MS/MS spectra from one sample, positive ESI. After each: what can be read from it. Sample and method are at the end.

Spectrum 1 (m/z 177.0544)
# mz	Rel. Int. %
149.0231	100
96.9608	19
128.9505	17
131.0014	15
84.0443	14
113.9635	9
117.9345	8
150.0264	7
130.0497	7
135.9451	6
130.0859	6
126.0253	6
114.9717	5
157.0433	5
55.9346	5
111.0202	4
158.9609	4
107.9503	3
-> [M+H-H2O]+ of C10H10O4; best candidate, uncertain: Monoethyl phthalate, CCOC(=O)c1ccccc1C(=O)O. Confidence 0.65. RT = 1.5 min.
Assigned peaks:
- 149.0231 C8H5O3+ loss of C2H4
Chance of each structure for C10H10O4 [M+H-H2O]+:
- Monoethyl phthalate, CCOC(=O)c1ccccc1C(=O)O, p=0.65
- none of these, p=0.35

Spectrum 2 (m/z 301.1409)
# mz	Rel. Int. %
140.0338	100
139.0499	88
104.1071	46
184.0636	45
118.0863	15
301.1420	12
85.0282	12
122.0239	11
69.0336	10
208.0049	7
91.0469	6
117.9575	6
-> Composition C16H22NaO4+; not identified further. This ion alone may not settle the call. Much of the strong signal is not assigned to this ion. RT = 1.5 min

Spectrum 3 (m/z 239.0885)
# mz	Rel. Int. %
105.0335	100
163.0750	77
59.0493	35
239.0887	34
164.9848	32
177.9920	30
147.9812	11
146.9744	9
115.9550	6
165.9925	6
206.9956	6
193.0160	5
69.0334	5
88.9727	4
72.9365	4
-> [M+Na]+ of C10H16O5; best candidate, uncertain: Lactone G (AA-DEG), O=C1CCCCC(=O)OCCOCCO1. This ion alone may not settle the call. Confidence 0.58. RT = 1.6 min.
Assigned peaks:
- 239.0887 C10H16NaO5+ (precursor)
- 163.0750 C10H11O2+ loss of H5NaO3
- 105.0335 C7H5O+ loss of C3H11NaO4
- 69.0334 C4H5O+ loss of C6H11NaO4
- 59.0493 C3H7O+ loss of C7H9NaO4

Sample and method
Organisms in the study include: Aspergillaceae sp., Meruliaceae sp.
Acquired on: Q Exactive Plus
Method: reverse phase LC-MS/MS, Q Exactive Plus
Extract: ethanol swab extract
Material: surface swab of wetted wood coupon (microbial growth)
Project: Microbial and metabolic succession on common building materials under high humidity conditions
